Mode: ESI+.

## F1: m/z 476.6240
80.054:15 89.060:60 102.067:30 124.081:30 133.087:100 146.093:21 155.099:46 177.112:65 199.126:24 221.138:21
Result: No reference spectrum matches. No confident formula. By mass alone: 133.087 C6H13O3+, 89.060 C4H9O2+. Observed at 4.1 min.

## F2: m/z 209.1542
107.085:37[C8H11+] 123.079:34 133.102:99[C10H13+] 137.096:92[C9H13O+] 149.131:44[C11H17+] 151.112:67[C10H15O+] 163.149:30[C12H19+] 177.054:61 191.143:72[C13H19O+] 209.155:100[precursor]
Result: Ion C13H21O2+, likely [M+H]+ of C13H20O2; structure open. Observed at 3.6 min.
Structure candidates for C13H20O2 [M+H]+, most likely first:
  CC(=O)C=CC12OC1(C)CCCC2(C)C, p=0.39
  CC1=CC(=O)CC(C)(C)C1C=CC(C)O, p=0.05
  other, p=0.56

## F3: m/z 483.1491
181.050:100[C9H9O4+] 182.052:11 199.059:16[C9H11O5+] 231.066:6[C13H11O4+] 267.157:5 283.084:4 297.114:6[C18H17O4+] 325.094:8[C15H17O8+] 343.104:13[C15H19O9+] 481.262:13
Result: Tentatively 4-Hydroxy-2-methoxyphenol 1-O-(6-O-syringoyl)glucoside, COc1cc(O)ccc1OC1OC(COC(=O)c2cc(OC)c(O)c(OC)c2)C(O)C(O)C1O or a related isomer (C22H26O12, [M+H]+). Class: Tannins. Observed at 3.5 min.
Structure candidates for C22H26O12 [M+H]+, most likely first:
  4-Hydroxy-2-methoxyphenol 1-O-(6-O-syringoyl)glucoside, COc1cc(O)ccc1OC1OC(COC(=O)c2cc(OC)c(O)c(OC)c2)C(O)C(O)C1O, p=0.20
  COc1cc(OC2OC(COC(=O)c3cc(OC)c(O)c(OC)c3)C(O)C(O)C2O)ccc1O, p=0.11
  other, p=0.69

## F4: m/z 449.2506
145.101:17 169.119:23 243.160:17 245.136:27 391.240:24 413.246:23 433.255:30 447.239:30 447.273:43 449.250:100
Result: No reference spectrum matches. No confident formula. By mass alone: 145.101 C11H13+. Observed at 5.1 min.

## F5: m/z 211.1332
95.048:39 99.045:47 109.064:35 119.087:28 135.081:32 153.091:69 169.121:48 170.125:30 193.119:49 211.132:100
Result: Composition C12H19O3+; not identified further. Observed at 3.1 min.

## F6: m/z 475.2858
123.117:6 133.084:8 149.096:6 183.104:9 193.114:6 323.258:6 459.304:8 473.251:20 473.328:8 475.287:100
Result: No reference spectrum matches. No confident formula. By mass alone: 123.117 C9H15+. Observed at 5.3 min.

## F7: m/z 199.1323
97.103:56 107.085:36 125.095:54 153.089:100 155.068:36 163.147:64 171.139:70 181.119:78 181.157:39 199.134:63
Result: Ion formula probably C11H19O3+. Much of the strong signal is not assigned to this ion. Observed at 4.7 min.

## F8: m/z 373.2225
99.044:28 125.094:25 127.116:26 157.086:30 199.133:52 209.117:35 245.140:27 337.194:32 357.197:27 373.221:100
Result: Composition C19H33O7+; not identified further. This ion alone may not settle the call. Much of the strong signal is not assigned to this ion. Observed at 4.4 min.

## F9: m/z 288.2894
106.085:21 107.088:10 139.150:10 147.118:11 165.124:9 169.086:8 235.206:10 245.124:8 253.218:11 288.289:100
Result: Ion formula probably C17H38NO2+. Observed at 5.1 min.

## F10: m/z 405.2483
97.100:19 125.095:30[C8H13O+] 171.101:35[C9H15O3+] 189.113:19[C9H17O4+] 217.145:75[C11H21O4+] 227.128:31[C12H19O4+] 245.139:94[C12H21O5+] 369.228:24[C20H33O6+] 387.238:100[C20H35O7+] 388.241:21
Result: Ion formula probably C20H37O8+. Observed at 4.5 min.

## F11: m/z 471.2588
137.132:13[C10H17+] 163.111:12[C11H15O+] 167.106:11[C10H15O2+] 209.118:22[C12H17O3+] 227.127:100[C12H19O4+] 245.141:27 283.151:23 453.245:63[C24H37O8+] 453.322:17 454.246:16
Result: Ion formula probably C24H39O9+. Observed at 5.2 min.

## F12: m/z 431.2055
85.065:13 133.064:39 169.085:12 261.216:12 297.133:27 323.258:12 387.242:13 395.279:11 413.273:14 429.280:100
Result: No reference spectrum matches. No confident formula. Observed at 5.4 min.

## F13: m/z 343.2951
107.084:12[C8H11+] 120.094:11[C9H12+•] 161.097:12[C11H13O+] 240.232:100[C15H30NO+] 241.232:19 291.191:14 309.208:13 324.224:12 327.220:13 343.292:19[precursor]
Result: Ion formula probably C19H39N2O3+. Observed at 5.1 min.

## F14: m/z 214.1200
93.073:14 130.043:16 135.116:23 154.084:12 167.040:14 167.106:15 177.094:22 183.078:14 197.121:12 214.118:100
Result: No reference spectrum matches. No confident formula. Precursor loses CH5N to 183.078. By mass alone: 135.116 C10H15+. Observed at 4.7 min.

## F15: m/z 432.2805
89.060:18[C4H9O2+ (*CCOCCO)] 133.086:48[C6H13O3+ (*CCOCCOCCO)] 177.113:22[C8H17O4+ (*CCOCCOCCOCCO)] 184.072:7 221.138:12[C10H21O5+ (*CCOCCOCCOCCOCCO)] 303.087:25 371.229:21[C16H35O9+ (*OCCOCCOCCOCCOCCOCCOCCOCCO)] 415.254:100[C18H39O10+] 416.258:22 432.279:67[precursor]
Result: [M+NH4]+ of C18H38O10, probably Nonaethylene glycol, OCCOCCOCCOCCOCCOCCOCCOCCOCCO. Observed at 3.1 min.
Structure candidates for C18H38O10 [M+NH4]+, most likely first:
  Nonaethylene glycol, OCCOCCOCCOCCOCCOCCOCCOCCOCCO, p=0.82
  other, p=0.18

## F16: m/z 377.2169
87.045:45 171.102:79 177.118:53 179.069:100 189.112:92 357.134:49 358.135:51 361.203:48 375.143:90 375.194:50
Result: Possibly a dimer of the ion at 189.112. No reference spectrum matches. No confident formula. By mass alone: 87.045 C4H7O2+. Observed at 3.7 min.

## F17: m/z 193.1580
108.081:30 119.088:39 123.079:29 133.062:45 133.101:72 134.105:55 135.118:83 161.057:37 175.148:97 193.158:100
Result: Composition C13H21O+; not identified further. Observed at 4.4 min.

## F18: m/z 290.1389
105.034:6[C7H5O+] 139.041:5 150.093:5 161.066:5 168.102:56[C9H14NO2+] 169.103:5 211.131:4 272.130:5 288.181:4 290.140:100[precursor]
Result: [M+H]+ of C16H19NO4; best candidate, uncertain: Norcocaine, COC(=O)C1C2CCC(CC1OC(=O)c1ccccc1)N2. Observed at 3.0 min.
Structure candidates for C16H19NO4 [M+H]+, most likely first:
  Norcocaine, COC(=O)C1C2CCC(CC1OC(=O)c1ccccc1)N2, p=0.56
  Benzoylecgonine, CN1C2CCC1C(C(=O)O)C(OC(=O)c1ccccc1)C2, p=0.31
  COC(=O)C1C2CCC(CC1C(=O)Oc1ccccc1)N2, p=0.04
  other, p=0.09

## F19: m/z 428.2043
103.038:14 104.107:22[C5H14NO+] 133.086:14[C6H13O3+] 173.059:6[C11H9O2+] 177.112:8[C8H17O4+] 184.073:77[C5H15NO4P+] 185.076:9 233.115:10 251.127:9[C14H19O4+] 428.204:100[precursor]
Result: A weak lead: LPC 9:1;O2, C17H34NO9P, [M+H]+. Observed at 3.2 min.

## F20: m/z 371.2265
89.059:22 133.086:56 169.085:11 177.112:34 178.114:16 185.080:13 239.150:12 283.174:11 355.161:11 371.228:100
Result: Ion formula probably C16H35O9+. Observed at 3.0 min.

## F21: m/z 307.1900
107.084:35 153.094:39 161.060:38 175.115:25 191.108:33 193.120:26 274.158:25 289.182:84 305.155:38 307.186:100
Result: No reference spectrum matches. No confident formula. Observed at 5.1 min.

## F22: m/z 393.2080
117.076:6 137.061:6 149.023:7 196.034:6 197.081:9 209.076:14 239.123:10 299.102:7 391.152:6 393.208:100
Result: Ion formula probably C16H34NaO9+. This ion alone may not settle the call. Observed at 2.8 min.

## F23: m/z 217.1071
89.058:8 111.045:20[C6H7O2+] 121.098:8 155.070:32[C8H11O3+] 159.081:7 173.081:60[C8H13O4+] 174.065:8 174.085:9 199.097:9[C10H15O4+] 217.107:100[precursor]
Result: Ion formula probably C10H17O5+. Observed at 3.3 min.

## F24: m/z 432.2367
91.056:16 107.084:21 119.086:100[C9H11+] 120.090:14 133.066:22 135.082:38 279.123:15 281.136:15[C14H18N4NaO+] 295.118:15 415.209:40[C23H28N4NaO2+]
Result: Ion formula probably C23H31N5NaO2+. Observed at 5.6 min.

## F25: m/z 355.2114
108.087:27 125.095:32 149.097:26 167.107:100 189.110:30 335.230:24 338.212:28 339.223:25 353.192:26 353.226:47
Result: Ion formula probably C19H31O6+. The call may need more than this one scan. Observed at 5.1 min.

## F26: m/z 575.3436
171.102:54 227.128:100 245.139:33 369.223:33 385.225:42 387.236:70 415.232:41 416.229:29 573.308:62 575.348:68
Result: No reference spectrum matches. No confident formula. Observed at 5.6 min.

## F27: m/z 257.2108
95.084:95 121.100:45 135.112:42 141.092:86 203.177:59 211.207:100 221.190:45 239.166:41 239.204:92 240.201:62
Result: Composition C15H29O3+; not identified further. Much of the strong signal is not assigned to this ion. Observed at 5.3 min.

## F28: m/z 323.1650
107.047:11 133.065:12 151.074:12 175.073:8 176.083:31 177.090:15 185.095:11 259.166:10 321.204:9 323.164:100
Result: Ion formula probably C21H23O3+. Observed at 5.6 min.

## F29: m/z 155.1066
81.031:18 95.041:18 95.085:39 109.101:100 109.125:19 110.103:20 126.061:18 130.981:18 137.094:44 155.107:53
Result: Composition C9H15O2+; not identified further. Observed at 4.7 min.

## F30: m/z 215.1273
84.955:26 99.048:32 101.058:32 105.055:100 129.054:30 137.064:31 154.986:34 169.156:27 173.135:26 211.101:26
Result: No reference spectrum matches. No confident formula. By mass alone: 105.055 C4H9O3+. Observed at 5.1 min.

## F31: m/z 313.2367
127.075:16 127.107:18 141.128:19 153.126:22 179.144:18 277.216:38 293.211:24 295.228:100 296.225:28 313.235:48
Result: Composition C18H33O4+; not identified further. Observed at 5.0 min.

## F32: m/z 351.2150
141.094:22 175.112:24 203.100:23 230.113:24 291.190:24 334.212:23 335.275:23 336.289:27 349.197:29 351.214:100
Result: Ion formula probably C20H31O5+. The call may need more than this one scan. Much of the strong signal is not assigned to this ion. Observed at 5.4 min.

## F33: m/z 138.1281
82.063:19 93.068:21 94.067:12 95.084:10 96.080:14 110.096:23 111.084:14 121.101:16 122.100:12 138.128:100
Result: Ion formula probably C9H16N+. The call may need more than this one scan. Observed at 5.1 min.

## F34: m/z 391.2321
111.080:7[C7H11O+] 125.097:8[C8H13O+] 171.102:10[C9H15O3+] 203.126:12 227.130:10 231.123:18[C11H19O5+] 245.139:15[C12H21O5+] 355.211:20[C19H31O6+] 373.222:100[C19H33O7+] 374.225:20
Result: Ion formula probably C19H35O8+. Observed at 4.4 min.

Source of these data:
Species: Homo sapiens
Acquired on: maXis
Material: house floor surface swab
Project: Amazon urbanization skin and environmental samples
Keywords: Amazon, skin, environment, urbanization
Accession: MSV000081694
